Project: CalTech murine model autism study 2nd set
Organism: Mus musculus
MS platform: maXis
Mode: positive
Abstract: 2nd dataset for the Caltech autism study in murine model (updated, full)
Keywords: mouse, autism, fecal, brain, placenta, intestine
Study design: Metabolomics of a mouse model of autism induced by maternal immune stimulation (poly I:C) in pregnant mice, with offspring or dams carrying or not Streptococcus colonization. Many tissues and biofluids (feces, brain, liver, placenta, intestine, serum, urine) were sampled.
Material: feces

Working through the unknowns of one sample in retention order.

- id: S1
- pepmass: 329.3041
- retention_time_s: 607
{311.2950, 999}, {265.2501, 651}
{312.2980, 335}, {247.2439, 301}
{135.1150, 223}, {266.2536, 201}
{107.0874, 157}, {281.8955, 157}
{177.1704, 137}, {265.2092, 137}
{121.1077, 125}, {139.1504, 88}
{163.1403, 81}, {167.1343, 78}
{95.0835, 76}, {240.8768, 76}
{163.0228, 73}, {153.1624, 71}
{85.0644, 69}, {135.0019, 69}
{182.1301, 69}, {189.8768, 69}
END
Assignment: Ion formula C20H41O3+; adduct and structure open.

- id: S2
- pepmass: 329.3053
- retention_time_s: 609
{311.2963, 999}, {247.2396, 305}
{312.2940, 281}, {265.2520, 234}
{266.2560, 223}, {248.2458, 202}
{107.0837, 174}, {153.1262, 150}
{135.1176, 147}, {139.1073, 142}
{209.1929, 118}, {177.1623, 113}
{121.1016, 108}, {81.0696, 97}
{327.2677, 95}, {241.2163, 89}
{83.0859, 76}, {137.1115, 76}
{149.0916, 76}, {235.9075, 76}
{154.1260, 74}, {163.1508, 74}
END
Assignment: Ion formula C20H41O3+; adduct and structure open.

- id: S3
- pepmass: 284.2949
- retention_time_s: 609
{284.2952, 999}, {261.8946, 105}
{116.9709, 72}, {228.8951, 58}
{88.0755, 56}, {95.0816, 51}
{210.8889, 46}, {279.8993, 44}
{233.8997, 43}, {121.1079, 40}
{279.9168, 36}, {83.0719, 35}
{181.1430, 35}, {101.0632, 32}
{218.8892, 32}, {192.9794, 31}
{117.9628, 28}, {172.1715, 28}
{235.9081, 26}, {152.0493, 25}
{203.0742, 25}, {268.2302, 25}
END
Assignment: Ion formula probably C18H38NO+.

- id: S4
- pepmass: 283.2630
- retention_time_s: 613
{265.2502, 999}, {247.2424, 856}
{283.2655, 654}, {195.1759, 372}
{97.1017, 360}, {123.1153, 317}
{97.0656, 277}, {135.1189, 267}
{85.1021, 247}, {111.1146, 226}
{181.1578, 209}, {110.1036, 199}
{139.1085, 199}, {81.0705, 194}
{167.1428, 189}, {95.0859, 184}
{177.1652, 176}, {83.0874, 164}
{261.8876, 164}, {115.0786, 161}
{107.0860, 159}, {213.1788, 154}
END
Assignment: Ion formula C18H35O2+; adduct and structure open. May be an in-source fragment.

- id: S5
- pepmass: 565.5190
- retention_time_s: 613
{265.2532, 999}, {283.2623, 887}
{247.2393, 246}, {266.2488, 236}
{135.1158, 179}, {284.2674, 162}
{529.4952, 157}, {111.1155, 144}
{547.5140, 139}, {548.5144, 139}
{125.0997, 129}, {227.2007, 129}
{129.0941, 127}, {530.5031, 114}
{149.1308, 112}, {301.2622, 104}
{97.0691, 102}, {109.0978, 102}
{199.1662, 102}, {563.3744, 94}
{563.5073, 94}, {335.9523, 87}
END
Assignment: Ion formula C36H69O4+; adduct and structure open. Class: Fatty Acyls. This scan alone may not settle the call. Confidence 0.98.
Peaks: 530.5031: C36H66O2+•; 529.4952: C36H65O2+ (2 H2O lost); 283.2623: C18H35O2+; 265.2532: C18H33O+; 227.2007: C14H27O2+

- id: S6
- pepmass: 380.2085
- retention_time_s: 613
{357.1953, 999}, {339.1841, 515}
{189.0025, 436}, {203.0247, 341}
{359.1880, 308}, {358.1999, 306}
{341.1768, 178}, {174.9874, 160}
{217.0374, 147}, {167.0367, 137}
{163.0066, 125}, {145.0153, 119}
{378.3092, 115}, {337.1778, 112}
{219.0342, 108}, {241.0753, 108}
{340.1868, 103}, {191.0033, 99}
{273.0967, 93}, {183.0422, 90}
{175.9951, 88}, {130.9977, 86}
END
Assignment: Likely metal adduct ion. Confidence 0.67.

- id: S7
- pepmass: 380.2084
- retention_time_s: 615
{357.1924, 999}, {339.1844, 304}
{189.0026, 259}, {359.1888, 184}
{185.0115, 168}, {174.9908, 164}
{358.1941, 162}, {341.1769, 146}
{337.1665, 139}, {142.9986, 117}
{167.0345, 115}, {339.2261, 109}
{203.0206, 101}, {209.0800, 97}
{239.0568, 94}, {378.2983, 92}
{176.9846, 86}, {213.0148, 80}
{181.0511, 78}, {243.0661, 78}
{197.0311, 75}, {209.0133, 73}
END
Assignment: Small ions: 142.9986 C5H3O5+. No confident formula. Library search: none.

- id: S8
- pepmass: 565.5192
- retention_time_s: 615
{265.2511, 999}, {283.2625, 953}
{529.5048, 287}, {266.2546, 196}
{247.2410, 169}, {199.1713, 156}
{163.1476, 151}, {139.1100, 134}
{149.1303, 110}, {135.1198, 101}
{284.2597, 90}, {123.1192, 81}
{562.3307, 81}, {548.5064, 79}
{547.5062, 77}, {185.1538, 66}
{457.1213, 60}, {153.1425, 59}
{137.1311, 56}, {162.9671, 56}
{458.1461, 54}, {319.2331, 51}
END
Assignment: Ion formula C36H69O4+; adduct and structure open. This scan alone may not settle the call. Confidence 0.97.
Peaks: 547.5062: C36H67O3+ (H2O lost); 283.2625: C18H35O2+; 265.2511: C18H33O+; 247.2410: C18H31+; 185.1538: C11H21O2+; 163.1476: C12H19+

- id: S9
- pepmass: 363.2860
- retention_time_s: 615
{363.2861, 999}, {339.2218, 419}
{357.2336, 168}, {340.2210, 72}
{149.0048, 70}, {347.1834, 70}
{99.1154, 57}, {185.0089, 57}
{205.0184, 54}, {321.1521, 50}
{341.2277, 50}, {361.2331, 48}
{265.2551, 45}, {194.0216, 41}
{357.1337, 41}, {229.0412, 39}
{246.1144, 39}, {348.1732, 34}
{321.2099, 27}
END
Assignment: Ion formula C21H40NaO3+; adduct and structure open. This ion alone may not settle the call.

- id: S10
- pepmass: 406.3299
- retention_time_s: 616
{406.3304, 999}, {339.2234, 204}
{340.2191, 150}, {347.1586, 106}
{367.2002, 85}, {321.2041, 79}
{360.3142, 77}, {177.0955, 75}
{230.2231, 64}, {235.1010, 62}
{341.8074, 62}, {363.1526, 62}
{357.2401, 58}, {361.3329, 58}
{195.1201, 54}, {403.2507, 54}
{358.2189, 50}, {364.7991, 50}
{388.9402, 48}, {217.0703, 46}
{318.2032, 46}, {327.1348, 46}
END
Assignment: Ion formula probably C25H44NO3+. This scan alone may not settle the call.

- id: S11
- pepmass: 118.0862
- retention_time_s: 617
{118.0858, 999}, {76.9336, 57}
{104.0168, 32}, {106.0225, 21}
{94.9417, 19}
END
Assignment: Ion formula C5H12NO2+; adduct and structure open.

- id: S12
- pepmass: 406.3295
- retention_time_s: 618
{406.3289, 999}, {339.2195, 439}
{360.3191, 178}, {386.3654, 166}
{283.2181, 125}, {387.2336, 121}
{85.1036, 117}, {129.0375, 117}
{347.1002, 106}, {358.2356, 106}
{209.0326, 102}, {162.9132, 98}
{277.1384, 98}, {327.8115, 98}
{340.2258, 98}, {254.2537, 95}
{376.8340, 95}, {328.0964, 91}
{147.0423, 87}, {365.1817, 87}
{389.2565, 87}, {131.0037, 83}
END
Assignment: Ion formula probably C25H44NO3+. This scan alone may not settle the call. Some main peaks are unassigned, so the spectrum may be mixed.

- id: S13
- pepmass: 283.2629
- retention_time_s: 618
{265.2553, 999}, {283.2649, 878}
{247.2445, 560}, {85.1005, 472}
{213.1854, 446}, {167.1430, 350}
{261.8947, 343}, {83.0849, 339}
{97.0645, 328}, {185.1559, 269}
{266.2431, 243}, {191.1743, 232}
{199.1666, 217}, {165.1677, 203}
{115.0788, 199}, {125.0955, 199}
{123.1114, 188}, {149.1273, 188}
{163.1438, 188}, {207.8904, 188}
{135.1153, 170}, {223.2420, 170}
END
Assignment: Ion formula C18H35O2+; adduct and structure open. May be an in-source fragment.

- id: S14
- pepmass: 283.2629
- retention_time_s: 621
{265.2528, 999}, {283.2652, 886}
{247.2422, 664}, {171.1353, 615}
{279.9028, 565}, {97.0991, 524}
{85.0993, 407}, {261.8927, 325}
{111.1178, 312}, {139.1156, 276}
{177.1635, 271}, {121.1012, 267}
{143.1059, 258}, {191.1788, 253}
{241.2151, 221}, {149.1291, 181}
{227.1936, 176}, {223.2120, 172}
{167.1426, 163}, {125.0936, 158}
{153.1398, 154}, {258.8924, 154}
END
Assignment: Ion formula C18H35O2+; adduct and structure open. Some main peaks are unassigned, so the spectrum may be mixed.

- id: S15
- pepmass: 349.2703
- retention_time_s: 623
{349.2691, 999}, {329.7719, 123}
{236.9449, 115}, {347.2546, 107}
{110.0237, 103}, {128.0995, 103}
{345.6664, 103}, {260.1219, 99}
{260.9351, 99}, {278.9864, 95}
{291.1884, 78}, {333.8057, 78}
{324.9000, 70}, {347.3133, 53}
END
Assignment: Ion formula probably C20H38NaO3+. This ion alone may not settle the call.

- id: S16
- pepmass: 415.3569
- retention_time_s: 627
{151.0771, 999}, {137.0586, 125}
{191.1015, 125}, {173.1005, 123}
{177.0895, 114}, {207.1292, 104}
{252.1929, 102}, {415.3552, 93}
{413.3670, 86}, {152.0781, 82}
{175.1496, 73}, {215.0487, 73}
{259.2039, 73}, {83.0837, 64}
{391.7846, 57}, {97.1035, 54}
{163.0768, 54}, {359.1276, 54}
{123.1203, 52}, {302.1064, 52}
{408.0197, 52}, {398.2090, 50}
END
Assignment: Ion formula probably C28H47O2+. This scan alone may not settle the call. Some main peaks are unassigned, so the spectrum may be mixed.

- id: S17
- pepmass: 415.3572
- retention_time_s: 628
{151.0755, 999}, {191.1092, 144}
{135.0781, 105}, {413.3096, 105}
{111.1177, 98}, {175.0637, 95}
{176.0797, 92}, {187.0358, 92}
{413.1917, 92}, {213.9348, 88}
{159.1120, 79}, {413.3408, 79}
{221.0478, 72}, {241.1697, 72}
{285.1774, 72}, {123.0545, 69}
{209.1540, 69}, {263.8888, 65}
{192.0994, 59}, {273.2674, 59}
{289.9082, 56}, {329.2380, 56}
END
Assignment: Ion formula probably C28H47O2+. Confidence 0.75.
Peaks: 209.1540: C13H21O2+; 151.0755: C9H11O2+; 111.1177: C8H15+

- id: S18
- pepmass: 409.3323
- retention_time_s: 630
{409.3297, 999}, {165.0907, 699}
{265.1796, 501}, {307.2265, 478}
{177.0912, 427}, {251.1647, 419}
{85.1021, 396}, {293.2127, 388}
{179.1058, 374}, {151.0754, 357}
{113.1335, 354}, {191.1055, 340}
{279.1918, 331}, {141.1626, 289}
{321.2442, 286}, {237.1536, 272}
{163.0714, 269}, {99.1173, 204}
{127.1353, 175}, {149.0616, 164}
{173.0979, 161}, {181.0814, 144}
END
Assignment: Ion formula probably C25H45O4+. Confidence 0.54.
Peaks: 409.3297: C25H45O4+ (precursor); 321.2442: C20H33O3+ (C5H12O lost); 307.2265: C19H31O3+ (C6H14O lost); 293.2127: C18H29O3+ (C7H16O lost); 265.1796: C16H25O3+ (C9H20O lost); 251.1647: C15H23O3+ (C10H22O lost); 191.1055: C12H15O2+; 179.1058: C11H15O2+; 177.0912: C11H13O2+; 165.0907: C10H13O2+; 151.0754: C9H11O2+; 113.1335: C8H17+; 99.1173: C7H15+; 85.1021: C6H13+

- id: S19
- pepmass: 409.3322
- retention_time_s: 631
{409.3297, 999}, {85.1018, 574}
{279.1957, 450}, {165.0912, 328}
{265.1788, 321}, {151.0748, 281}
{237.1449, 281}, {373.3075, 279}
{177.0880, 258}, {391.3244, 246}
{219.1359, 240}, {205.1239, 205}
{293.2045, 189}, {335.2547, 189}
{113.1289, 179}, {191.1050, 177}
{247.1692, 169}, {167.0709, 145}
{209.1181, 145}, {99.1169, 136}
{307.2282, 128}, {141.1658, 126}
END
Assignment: Ion formula probably C25H45O4+. This scan alone may not settle the call.

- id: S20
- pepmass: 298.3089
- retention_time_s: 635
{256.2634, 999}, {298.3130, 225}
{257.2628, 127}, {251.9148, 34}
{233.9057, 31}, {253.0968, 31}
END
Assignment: C19H40NO+; most likely C19H39NO as [M+H]+. No structure assigned. This scan alone may not settle the call. Confidence 0.84.
Peaks: 298.3130: C19H40NO+ (precursor); 256.2634: C16H34NO+ (C3H6 lost)

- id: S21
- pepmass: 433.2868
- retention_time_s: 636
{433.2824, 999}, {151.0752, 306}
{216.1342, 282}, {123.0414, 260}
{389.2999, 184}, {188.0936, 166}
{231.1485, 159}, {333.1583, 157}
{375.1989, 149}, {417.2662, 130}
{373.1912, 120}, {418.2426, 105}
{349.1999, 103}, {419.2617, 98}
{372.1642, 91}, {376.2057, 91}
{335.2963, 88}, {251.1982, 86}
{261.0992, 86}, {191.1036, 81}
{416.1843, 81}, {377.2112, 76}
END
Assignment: Ion formula probably C28H37N2O2+. This scan alone may not settle the call.

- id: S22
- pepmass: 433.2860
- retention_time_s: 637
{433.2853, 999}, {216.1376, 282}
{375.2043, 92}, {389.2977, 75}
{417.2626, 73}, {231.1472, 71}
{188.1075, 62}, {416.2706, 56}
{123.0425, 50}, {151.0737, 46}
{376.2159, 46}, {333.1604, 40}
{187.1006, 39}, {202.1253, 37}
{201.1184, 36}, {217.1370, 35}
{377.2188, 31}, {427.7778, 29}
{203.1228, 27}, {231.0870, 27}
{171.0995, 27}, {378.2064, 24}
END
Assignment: Likely CCOc1ccc2c(c1)C(C)=CC(C)(C)N2c1cc(OCC)cc2c1NC(C)(C)C=C2C (C28H36N2O2, [M+H]+).
